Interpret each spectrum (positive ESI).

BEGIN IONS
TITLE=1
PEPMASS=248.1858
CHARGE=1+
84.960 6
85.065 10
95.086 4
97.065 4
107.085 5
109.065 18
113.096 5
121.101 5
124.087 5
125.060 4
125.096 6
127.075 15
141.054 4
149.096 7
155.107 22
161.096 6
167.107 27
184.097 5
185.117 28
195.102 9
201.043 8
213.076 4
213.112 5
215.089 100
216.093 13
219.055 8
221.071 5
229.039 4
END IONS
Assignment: Likely formula C12H22O4 ([M+NH4]+, ion C12H26NO4+). RT 0.8 min.

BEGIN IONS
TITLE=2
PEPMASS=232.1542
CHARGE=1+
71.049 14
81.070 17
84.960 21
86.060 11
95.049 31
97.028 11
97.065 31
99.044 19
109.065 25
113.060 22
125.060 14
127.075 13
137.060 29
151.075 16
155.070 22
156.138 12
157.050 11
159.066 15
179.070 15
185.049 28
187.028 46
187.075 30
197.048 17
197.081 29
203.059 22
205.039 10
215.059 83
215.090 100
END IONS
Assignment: Likely formula C11H18O4 ([M+NH4]+, ion C11H22NO4+). Much of the strong signal is not assigned to this ion. RT 0.8 min.

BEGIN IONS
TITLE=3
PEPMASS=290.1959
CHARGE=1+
71.050 6 C4H7O+
90.976 7
93.070 5 C7H9+
98.976 6
99.044 14 C5H7O2+
111.044 5 C6H7O2+
123.044 69 C7H7O2+
123.080 9
127.075 16 C7H11O2+
135.044 6 C8H7O2+
139.039 100 C7H7O3+
147.044 18 C9H7O2+
151.038 5 C8H7O3+
151.076 7 C9H11O2+
165.055 18
171.113 5
185.047 6
187.028 6
203.066 6
205.990 16
207.065 8
215.059 6
221.075 5
237.075 7
243.967 7
248.972 5
249.979 6
267.991 8
END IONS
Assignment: Ion formula probably C14H28NO5+. A better scan would help confirm this. RT 0.8 min.

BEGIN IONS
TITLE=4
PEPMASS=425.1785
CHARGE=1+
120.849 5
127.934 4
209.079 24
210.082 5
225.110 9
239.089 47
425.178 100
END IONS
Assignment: Ion formula probably C16H29N2O11+. This ion alone may not settle the call. RT 0.8 min.

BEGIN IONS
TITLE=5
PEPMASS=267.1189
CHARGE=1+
56.965 2
67.055 2 C5H7+
71.050 2 C4H7O+
73.029 3 C3H5O2+
81.070 2 C6H9+
85.029 3 C4H5O2+
89.060 5 C4H9O2+
95.049 4 C6H7O+
95.086 4 C7H11+
97.065 2 C6H9O+
99.044 5 C5H7O2+
109.065 2 C7H9O+
119.086 2 C9H11+
121.065 2 C8H9O+
123.081 2
123.116 2 C9H15+
125.059 2 C7H9O2+
135.081 2 C9H11O+
141.091 2 C8H13O2+
151.076 2 C9H11O2+
167.070 2 C9H11O3+
187.044 2
203.001 2
209.078 6 C9H14NaO4+
226.016 2
243.965 2
244.003 2
267.120 100 precursor
END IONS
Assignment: Ion formula probably C12H20NaO5+. A better scan would help confirm this. RT 0.8 min.

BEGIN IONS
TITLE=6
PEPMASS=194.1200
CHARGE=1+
56.965 15
59.050 13 C3H7O+
81.070 12 C6H9+
87.044 73 C4H7O2+
89.060 77
93.070 11 C7H9+
95.049 12 C6H7O+
97.029 10 C5H5O2+
105.070 9 C8H9+
107.086 19 C8H11+
109.065 10 C7H9O+
111.044 9 C6H7O2+
121.065 10 C8H9O+
121.101 13
123.044 9 C7H7O2+
125.060 13 C7H9O2+
131.086 10 C10H11+
133.065 9 C9H9O+
133.086 20
135.044 26 C8H7O2+
135.080 21 C9H11O+
149.060 16 C9H9O2+
149.097 23 C10H13O+
153.055 16
176.107 9 C11H14NO+
177.055 9
177.090 12 C11H13O2+
194.118 100 precursor
END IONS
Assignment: Likely formula C11H15NO2 ([M+H]+, ion C11H16NO2+). RT 0.8 min.

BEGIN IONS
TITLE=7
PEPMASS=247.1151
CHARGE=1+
84.960 4
85.065 5 C5H9O+
95.049 3
95.086 4 C7H11+
99.044 3
109.065 8 C7H9O+
124.087 4
125.060 2
125.096 4
127.075 7 C7H11O2+
149.096 3
151.075 3
155.107 8 C9H15O2+
165.091 3
167.107 13
183.102 3
184.097 4
185.117 16
195.101 4
201.043 10
207.061 4
213.076 3
213.112 2
215.089 100 C8H16NaO5+
216.093 10
219.054 7
229.039 4
247.115 59 precursor
END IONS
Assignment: Ion formula probably C9H20NaO6+. A better scan would help confirm this. RT 0.8 min.

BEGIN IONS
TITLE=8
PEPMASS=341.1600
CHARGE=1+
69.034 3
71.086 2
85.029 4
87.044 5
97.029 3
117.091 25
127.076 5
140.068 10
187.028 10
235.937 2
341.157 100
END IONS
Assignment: By mass alone: 127.076 C7H11O2+, 87.044 C4H7O2+, 85.029 C4H5O2+, 71.086 C5H11+. RT 0.8 min.

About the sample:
Organism: Homo sapiens
Instrument: Q Exactive
Time: day 2
Extract: ethanol-water (9:1)
Material: arm skin swab
Method: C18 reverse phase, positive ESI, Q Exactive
